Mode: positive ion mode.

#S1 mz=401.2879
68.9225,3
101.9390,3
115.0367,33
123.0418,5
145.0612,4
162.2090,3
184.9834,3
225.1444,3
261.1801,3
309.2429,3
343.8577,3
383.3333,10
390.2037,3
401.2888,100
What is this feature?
Ion C20H42NaO6+, likely [M+Na]+ of C20H42O6; structure open. This scan alone may not settle the call. RT 6.0 min.

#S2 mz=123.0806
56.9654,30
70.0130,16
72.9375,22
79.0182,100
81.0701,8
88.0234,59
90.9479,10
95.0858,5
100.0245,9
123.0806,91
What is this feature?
Ion C8H11O+, likely [M+H]+ of C8H10O; structure open. RT 5.7 min.

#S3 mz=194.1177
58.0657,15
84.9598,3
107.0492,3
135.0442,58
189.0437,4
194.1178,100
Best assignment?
Precursor loses C3H9N to 135.0442. Fragments: 135.0442 C8H7O2+, 107.0492 C7H7O+, 58.0657 C3H8N+. Tentatively (4-carboxyphenyl)methyl-trimethylazanium, C[N+](C)(C)Cc1ccc(C(=O)O)cc1 (C11H16NO2, [M]+). RT 5.7 min.
Ranked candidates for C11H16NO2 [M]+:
- 0.56 (4-carboxyphenyl)methyl-trimethylazanium, C[N+](C)(C)Cc1ccc(C(=O)O)cc1
- 0.06 (3-carboxyphenyl)methyl-trimethylazanium, C[N+](C)(C)Cc1cccc(C(=O)O)c1
- 0.38 none of these

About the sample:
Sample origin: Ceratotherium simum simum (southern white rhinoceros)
MS platform: Q Exactive
Preparation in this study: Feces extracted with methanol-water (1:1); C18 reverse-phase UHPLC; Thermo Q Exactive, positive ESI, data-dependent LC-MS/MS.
Latitude and longitude as deposited: 32.88 N, 117.23 W
Method: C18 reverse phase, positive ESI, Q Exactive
Sex: female
Health: healthy
Setting: zoo
Extract: methanol-water (1:1)
Material: feces
Title: SD Zoo - Rhino fecal samples 2019
